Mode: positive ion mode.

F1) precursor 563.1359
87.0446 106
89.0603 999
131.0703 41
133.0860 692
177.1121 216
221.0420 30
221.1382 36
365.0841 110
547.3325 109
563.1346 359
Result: Tentatively COc1cc(C(=O)OCC2OC(Oc3c(OC)cc(C(=O)O)cc3OC)C(O)C(O)C2O)cc(OC)c1O or a related isomer (C24H28O14, [M+Na]+). Class: Tannins. Estimated probability 0.52. Eluted at 2.4 min.
Assigned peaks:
- 87.0446 C4H7O2+
- 89.0603 C4H9O2+
- 131.0703 C6H11O3+
- 133.0860 C6H13O3+
- 177.1121 C8H17O4+
- 365.0841 C15H18NaO9+
- 563.1346 C24H28NaO14+ precursor
Ranked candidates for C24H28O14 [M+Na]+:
- COc1cc(C(=O)OCC2OC(Oc3c(OC)cc(C(=O)O)cc3OC)C(O)C(O)C2O)cc(OC)c1O 41%
- COc1cc(C(=O)OCC2OC(OC(=O)c3cc(OC)c(O)c(OC)c3)C(O)C(O)C2O)cc(OC)c1O 12%
- other 47%

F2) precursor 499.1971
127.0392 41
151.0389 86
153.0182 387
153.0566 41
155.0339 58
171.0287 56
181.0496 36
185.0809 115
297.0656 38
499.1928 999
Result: Small ions: 127.0392 C6H7O3+. Formula: undetermined. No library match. Eluted at 2.4 min.

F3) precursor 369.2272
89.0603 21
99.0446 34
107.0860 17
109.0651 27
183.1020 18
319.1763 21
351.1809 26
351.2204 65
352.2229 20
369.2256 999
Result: Tentative composition C20H33O6+. May be an in-source fragment. Estimated probability 0.82. Eluted at 2.4 min.
Assigned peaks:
- 89.0603 C4H9O2+
- 99.0446 C5H7O2+
- 107.0860 C8H11+
- 109.0651 C7H9O+
- 183.1020 C10H15O3+
- 369.2256 C20H33O6+ precursor

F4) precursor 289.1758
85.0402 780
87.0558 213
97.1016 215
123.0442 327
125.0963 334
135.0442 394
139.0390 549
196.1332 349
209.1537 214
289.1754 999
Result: Small ions: 139.0390 C7H7O3+, 125.0963 C8H13O+, 123.0442 C7H7O2+, 97.1016 C7H13+, 87.0558 C3H7N2O+, 85.0402 C3H5N2O+. Formula: undetermined. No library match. Eluted at 2.4 min.

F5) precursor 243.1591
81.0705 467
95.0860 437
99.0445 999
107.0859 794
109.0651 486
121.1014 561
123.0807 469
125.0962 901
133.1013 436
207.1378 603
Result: C13H23O4+; most likely C13H22O4 as [M+H]+. No structure assigned. Estimated probability 0.88. Eluted at 2.4 min.
Assigned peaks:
- 81.0705 C6H9+
- 95.0860 C7H11+
- 99.0445 C5H7O2+
- 107.0859 C8H11+
- 109.0651 C7H9O+
- 121.1014 C9H13+
- 125.0962 C8H13O+
- 133.1013 C10H13+
- 207.1378 C13H19O2+

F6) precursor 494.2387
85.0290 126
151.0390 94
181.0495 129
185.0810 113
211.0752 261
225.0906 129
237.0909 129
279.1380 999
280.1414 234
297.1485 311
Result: C25H36NO9+; most likely C25H32O9 as [M+NH4]+. No structure assigned. Eluted at 2.4 min.

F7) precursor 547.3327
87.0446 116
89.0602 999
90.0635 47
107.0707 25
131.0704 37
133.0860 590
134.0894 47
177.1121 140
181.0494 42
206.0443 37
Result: [M+H]+ of C24H50O13, probably dodecaethylene glycol, OCCOCCOCCOCCOCCOCCOCCOCCOCCOCCOCCOCCO. Class: Organooxygen compounds. Estimated probability 0.83. Eluted at 2.4 min.
Assigned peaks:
- 87.0446 C4H7O2+
- 89.0602 C4H9O2+
- 133.0860 C6H13O3+
- 177.1121 C8H17O4+
- 181.0494 C9H9O4+
Ranked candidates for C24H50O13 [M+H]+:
- dodecaethylene glycol, OCCOCCOCCOCCOCCOCCOCCOCCOCCOCCOCCOCCO 83%
- other 17%

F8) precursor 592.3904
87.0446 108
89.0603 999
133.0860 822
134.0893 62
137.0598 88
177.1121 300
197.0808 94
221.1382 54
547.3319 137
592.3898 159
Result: C26H58NO13+; most likely C26H54O13 as [M+NH4]+. No structure assigned. Class: Organooxygen compounds. Estimated probability 0.77. Eluted at 2.4 min.
Assigned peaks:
- 87.0446 C4H7O2+
- 89.0603 C4H9O2+
- 133.0860 C6H13O3+
- 137.0598 C8H9O2+
- 177.1121 C8H17O4+
- 197.0808 C10H13O4+
- 221.1382 C10H21O5+
- 547.3319 C24H51O13+
- 592.3898 C26H58NO13+ precursor
Ranked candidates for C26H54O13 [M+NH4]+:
- CCOCCOCCOCCOCCOCCOCCOCCOCCOCCOCCOCCOCCO 43%
- OCCOCCOCCOCCOCCOCCCCOCCOCCOCCOCCOCCOCCO 5%
- other 52%

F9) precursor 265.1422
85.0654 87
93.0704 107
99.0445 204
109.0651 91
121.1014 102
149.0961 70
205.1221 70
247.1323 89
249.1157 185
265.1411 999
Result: Tentative composition C13H22NaO4+. Another ion of the same compound would help confirm this. Estimated probability 0.59. Eluted at 2.4 min.
Assigned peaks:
- 85.0654 C5H9O+
- 93.0704 C7H9+
- 99.0445 C5H7O2+
- 109.0651 C7H9O+
- 121.1014 C9H13+
- 149.0961 C10H13O+
- 205.1221 C13H17O2+
- 265.1411 C13H22NaO4+ precursor

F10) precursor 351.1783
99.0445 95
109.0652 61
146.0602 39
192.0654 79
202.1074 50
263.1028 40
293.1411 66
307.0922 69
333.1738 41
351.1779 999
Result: Small ions: 109.0652 C7H9O+, 99.0445 C5H7O2+. Formula: undetermined. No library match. Eluted at 2.5 min.

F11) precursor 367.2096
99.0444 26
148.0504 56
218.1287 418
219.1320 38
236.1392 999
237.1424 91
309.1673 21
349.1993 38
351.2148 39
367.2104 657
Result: Tentatively delta14-9-PhytoF, CCC(O)C=CC(O)C1CC(O)C(CCCCCCCC(=O)O)O1 or a related isomer (C18H32O6, [M+Na]+). A better scan would help confirm this. Estimated probability 0.52. Eluted at 2.5 min.
Ranked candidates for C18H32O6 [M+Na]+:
- delta14-9-PhytoF, CCC(O)C=CC(O)C1CC(O)C(CCCCCCCC(=O)O)O1 12%
- delta10-13-PhytoF, CCC1OC(C(O)C=CC(O)CCCCCCCC(=O)O)CC1O 5%
- delta14-10-PhytoF, CCC(O)C=CC1OC(C(O)CCCCCCCC(=O)O)CC1O 5%
- FA 18:2+4O, CCC(O)C1CC(O)C(C=CC(O)CCCCCCCC(=O)O)O1 5%
- CCC(O)C1CC(O)C(CC=CCC(O)CCCCCC(=O)O)O1 4%
- other 69%

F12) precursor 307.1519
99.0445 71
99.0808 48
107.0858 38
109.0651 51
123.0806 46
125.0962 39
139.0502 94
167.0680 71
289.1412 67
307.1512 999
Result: C15H24NaO5+; most likely C15H24O5 as [M+Na]+. No structure assigned. Estimated probability 0.83. Eluted at 2.5 min.
Assigned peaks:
- 99.0445 C5H7O2+
- 99.0808 C6H11O+
- 107.0858 C8H11+
- 109.0651 C7H9O+
- 125.0962 C8H13O+
- 167.0680 C7H12NaO3+
- 289.1412 C15H22NaO4+
- 307.1512 C15H24NaO5+ precursor

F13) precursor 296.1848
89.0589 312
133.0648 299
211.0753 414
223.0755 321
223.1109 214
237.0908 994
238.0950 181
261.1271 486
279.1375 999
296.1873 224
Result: Tentative composition C16H26NO4+. A better scan would help confirm this. Some main peaks are unassigned, so the spectrum may be mixed. Eluted at 2.5 min.

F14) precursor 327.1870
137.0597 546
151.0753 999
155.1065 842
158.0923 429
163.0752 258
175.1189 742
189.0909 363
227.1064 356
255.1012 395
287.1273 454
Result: Formula: undetermined. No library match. Eluted at 2.5 min.

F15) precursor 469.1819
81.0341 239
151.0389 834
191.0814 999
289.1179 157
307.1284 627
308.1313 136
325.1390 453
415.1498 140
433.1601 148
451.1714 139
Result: Neutral losses: 2 H2O to 433.1601, 3 H2O to 415.1498, C6H10O5 to 307.1284. Tentative formulas, best first: C22H33N2O5S2+ 0.51. The first would be C22H32N2O5S2 as [M+H]+. Assuming C22H33N2O5S2+: main product ions: 451.1714 C22H31N2O4S2+, 433.1601 C22H29N2O3S2+, 415.1498 C22H27N2O2S2+, 325.1390 C16H25N2OS2+, 289.1179 C15H17N2O4+, 191.0814 C10H11N2O2+, 151.0389 C8H7O3+, 81.0341 C5H5O+. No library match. Eluted at 2.5 min.

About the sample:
Source: Homo sapiens
Acquired on: Q Exactive
Study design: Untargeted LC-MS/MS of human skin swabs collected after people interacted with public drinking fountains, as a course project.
Material: skin swab
Title: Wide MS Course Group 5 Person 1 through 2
